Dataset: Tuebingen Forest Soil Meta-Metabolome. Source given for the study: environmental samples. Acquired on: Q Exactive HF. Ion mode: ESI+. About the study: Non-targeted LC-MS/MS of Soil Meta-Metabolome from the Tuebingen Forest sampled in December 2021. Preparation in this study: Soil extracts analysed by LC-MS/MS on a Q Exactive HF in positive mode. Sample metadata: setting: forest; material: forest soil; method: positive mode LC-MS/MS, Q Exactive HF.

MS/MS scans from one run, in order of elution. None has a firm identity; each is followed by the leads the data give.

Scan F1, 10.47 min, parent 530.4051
strong (>30%): 74.0970 339.2892
medium (5-30%): 57.0706 [C4H9+] 59.0499 [C3H7O+] 69.0705 [C5H9+] 71.0862 [C5H11+] 83.0861 [C6H11+] 95.0860 [C7H11+] 97.0652 [C6H9O+] 97.1016 [C7H13+] 340.2926 345.1612 401.2237 402.2269
weak (<5%): 75.1004 81.0704 [C6H9+] 85.1018 457.2849
Best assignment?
Ion formula probably C29H56NO7+. This spectrum alone may not be enough to confirm it. Confidence 0.74.

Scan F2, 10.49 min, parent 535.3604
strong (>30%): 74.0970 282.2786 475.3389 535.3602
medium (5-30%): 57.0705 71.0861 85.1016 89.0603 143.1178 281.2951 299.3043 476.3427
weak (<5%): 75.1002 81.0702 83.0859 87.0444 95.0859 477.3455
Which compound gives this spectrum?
By mass alone: 89.0603 C4H9O2+, 85.1016 C6H13+, 74.0970 C4H12N+, 71.0861 C5H11+, 57.0705 C4H9+.

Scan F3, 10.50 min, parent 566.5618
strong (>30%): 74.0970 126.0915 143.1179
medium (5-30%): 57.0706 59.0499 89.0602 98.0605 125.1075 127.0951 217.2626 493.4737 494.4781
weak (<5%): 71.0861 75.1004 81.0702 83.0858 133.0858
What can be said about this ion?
By mass alone: 143.1179 C7H15N2O+, 126.0915 C7H12NO+, 125.1075 C7H13N2+, 98.0605 C5H8NO+, 89.0602 C4H9O2+, 74.0970 C4H12N+. Ranked ion formulas (unconfirmed): C35H72N3O2+ 0.43.

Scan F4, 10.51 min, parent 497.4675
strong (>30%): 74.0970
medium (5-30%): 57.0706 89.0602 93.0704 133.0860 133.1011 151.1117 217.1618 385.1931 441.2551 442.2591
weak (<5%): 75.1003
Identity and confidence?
Ranked ion formulas (unconfirmed): C30H61N2O3+ 0.53. The first would be C30H60N2O3 as [M+H]+. Assuming C30H61N2O3+: main product ions: 151.1117 C10H15O+, 133.1011 C10H13+, 93.0704 C7H9+, 74.0970 C4H12N+, 57.0706 C4H9+.

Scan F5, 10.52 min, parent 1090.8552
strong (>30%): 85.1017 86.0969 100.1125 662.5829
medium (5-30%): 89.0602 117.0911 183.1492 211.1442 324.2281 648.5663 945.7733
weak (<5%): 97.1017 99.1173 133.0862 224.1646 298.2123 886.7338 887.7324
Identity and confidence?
By mass alone: 117.0911 C6H13O2+, 100.1125 C6H14N+, 89.0602 C4H9O2+, 86.0969 C5H12N+, 85.1017 C6H13+. Commonly read as 86.0969 (leucine or isoleucine immonium), though other structures fit.

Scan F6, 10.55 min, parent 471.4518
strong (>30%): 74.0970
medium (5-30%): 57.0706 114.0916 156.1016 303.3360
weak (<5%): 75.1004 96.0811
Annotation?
Ranked ion formulas (unconfirmed): C28H59N2O3+ 0.54. The first would be C28H58N2O3 as [M+H]+. Assuming C28H59N2O3+: peaks explained: 156.1016 C8H14NO2+, 114.0916 C6H12NO+, 96.0811 C6H10N+, 74.0970 C4H12N+, 57.0706 C4H9+.

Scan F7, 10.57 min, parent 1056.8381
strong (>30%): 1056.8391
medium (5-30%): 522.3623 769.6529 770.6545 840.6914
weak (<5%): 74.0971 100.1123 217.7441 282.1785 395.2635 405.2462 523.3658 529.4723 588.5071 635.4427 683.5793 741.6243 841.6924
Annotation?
By mass alone: 100.1123 C6H14N+, 74.0971 C4H12N+.

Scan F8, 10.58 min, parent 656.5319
strong (>30%): 74.0970 89.0602 101.0601 [C5H9O2+] 133.0860
medium (5-30%): 57.0706 [C4H9+] 59.0498 [C3H7O+] 71.0861 [C5H11+] 75.1001 85.1015 [C6H13+] 87.0443 [C4H7O2+] 117.0910 [C6H13O2+] 177.1117 217.0339
weak (<5%): 57.0341 [C3H5O+] 303.3378
What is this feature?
Composition C34H74NO10+; not identified further. Class: Organooxygen compounds. This scan alone may not settle the call. Confidence 0.91.

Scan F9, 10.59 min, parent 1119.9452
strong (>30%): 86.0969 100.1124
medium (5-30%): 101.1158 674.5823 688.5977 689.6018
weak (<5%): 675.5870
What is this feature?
By mass alone: 100.1124 C6H14N+, 86.0969 C5H12N+. Commonly read as 86.0969 (leucine or isoleucine immonium), though other structures fit.

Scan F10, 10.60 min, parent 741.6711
strong (>30%): 57.0706 [C4H9+] 74.0970 [C4H12N+] 650.5710 651.5745
medium (5-30%): 60.0451 [C2H6NO+] 67.0548 [C5H7+] 71.0861 [C5H11+] 81.0340 [C5H5O+] 81.0704 [C6H9+] 83.0861 [C6H11+] 85.1017 [C6H13+] 95.0859 [C7H11+] 107.0493 [C7H7O+] 123.0805 [C8H11O+] 155.1428 [C10H19O+] 283.2631 652.5792 699.5890
Best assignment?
Ion formula probably C44H89N2O6+. This ion alone may not settle the call. Confidence 0.68.

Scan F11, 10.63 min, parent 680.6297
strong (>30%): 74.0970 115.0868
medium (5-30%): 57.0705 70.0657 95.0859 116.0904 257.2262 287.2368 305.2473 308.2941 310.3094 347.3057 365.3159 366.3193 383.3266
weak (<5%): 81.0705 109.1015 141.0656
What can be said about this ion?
By mass alone: 115.0868 C5H11N2O+, 95.0859 C7H11+, 74.0970 C4H12N+, 70.0657 C4H8N+, 57.0705 C4H9+. Commonly read as 70.0657 (proline immonium), though other structures fit. Ranked ion formulas (unconfirmed): C41H82N3O4+ 0.43.

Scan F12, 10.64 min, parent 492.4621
strong (>30%): 74.0970 [C4H12N+]
medium (5-30%): 57.0706 [C4H9+] 126.0915 [C7H12NO+] 143.1180
weak (<5%): 75.1003 125.1075
Which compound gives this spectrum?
Ion formula probably C28H62NO5+. This ion alone may not settle the call. Confidence 0.76.

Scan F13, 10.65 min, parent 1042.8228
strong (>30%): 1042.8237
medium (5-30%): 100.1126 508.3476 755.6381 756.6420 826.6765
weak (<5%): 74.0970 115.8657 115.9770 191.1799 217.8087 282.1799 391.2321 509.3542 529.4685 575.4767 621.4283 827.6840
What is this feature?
By mass alone: 100.1126 C6H14N+, 74.0970 C4H12N+.

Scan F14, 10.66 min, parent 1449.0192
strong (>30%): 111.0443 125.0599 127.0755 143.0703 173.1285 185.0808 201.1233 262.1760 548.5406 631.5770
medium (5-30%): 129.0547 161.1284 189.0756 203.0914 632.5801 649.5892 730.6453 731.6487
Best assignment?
By mass alone: 143.0703 C7H11O3+, 129.0547 C6H9O3+, 127.0755 C7H11O2+, 125.0599 C7H9O2+, 111.0443 C6H7O2+.

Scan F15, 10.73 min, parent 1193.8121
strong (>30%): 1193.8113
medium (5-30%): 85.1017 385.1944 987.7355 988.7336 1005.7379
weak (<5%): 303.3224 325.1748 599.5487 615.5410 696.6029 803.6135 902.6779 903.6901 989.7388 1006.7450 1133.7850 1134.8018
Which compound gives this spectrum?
By mass alone: 85.1017 C6H13+.

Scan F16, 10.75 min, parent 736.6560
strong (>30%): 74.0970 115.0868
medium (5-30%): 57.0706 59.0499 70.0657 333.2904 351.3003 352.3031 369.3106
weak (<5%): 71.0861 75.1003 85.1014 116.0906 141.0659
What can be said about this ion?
Ranked ion formulas (unconfirmed): C44H86N3O5+ 0.51. Assuming C44H86N3O5+: main product ions: 333.2904 C21H37N2O+, 141.0659 C6H9N2O2+, 115.0868 C5H11N2O+, 74.0970 C4H12N+, 71.0861 C5H11+, 70.0657 C4H8N+, 59.0499 C3H7O+, 57.0706 C4H9+.

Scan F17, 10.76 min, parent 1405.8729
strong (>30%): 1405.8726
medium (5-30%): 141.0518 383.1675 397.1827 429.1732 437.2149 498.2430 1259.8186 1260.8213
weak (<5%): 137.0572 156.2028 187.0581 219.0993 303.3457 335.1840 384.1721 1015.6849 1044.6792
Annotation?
Losses from the precursor: C6H10O4 to 1259.8186.

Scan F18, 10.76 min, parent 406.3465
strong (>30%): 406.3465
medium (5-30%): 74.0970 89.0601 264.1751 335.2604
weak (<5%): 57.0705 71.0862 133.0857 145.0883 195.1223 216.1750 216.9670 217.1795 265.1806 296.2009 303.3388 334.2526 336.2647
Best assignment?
By mass alone: 89.0601 C4H9O2+, 74.0970 C4H12N+, 71.0862 C5H11+, 57.0705 C4H9+. Commonly read as 89.0601 (polyethylene glycol unit), though other structures fit.

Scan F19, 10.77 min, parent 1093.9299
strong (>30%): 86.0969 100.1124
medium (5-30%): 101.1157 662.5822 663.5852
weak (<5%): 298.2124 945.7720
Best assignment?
By mass alone: 100.1124 C6H14N+, 86.0969 C5H12N+. Commonly read as 86.0969 (leucine or isoleucine immonium), though other structures fit.

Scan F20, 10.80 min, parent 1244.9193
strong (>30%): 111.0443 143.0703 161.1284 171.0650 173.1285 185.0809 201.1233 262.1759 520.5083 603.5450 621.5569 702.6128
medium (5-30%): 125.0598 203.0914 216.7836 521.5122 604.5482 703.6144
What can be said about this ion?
By mass alone: 143.0703 C7H11O3+, 125.0598 C7H9O2+, 111.0443 C6H7O2+.

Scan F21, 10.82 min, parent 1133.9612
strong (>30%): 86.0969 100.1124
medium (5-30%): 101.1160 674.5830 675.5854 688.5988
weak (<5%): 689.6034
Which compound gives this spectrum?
By mass alone: 100.1124 C6H14N+, 86.0969 C5H12N+. Commonly read as 86.0969 (leucine or isoleucine immonium), though other structures fit.

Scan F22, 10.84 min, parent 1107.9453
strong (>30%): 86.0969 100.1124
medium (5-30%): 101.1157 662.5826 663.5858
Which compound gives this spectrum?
By mass alone: 100.1124 C6H14N+, 86.0969 C5H12N+. Commonly read as 86.0969 (leucine or isoleucine immonium), though other structures fit.

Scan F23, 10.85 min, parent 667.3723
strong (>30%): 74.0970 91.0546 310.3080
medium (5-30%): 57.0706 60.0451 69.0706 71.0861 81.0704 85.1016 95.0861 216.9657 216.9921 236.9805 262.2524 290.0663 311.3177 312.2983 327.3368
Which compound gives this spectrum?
By mass alone: 95.0861 C7H11+, 91.0546 C7H7+, 85.1016 C6H13+, 81.0704 C6H9+, 74.0970 C4H12N+, 71.0861 C5H11+, 69.0706 C5H9+. Commonly read as 91.0546 (benzyl or tropylium), though other structures fit.

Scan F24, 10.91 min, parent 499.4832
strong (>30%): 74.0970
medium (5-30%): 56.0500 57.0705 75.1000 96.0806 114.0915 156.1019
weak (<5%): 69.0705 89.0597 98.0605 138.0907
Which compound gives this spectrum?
Ranked ion formulas (unconfirmed): C30H63N2O3+ 0.83. The first would be C30H62N2O3 as [M+H]+. Assuming C30H63N2O3+: peaks explained: 156.1019 C8H14NO2+, 114.0915 C6H12NO+, 96.0806 C6H10N+, 74.0970 C4H12N+, 57.0705 C4H9+, 56.0500 C3H6N+.

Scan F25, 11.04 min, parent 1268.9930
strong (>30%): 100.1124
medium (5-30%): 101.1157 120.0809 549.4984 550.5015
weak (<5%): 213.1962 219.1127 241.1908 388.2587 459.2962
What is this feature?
By mass alone: 120.0809 C8H10N+, 100.1124 C6H14N+.
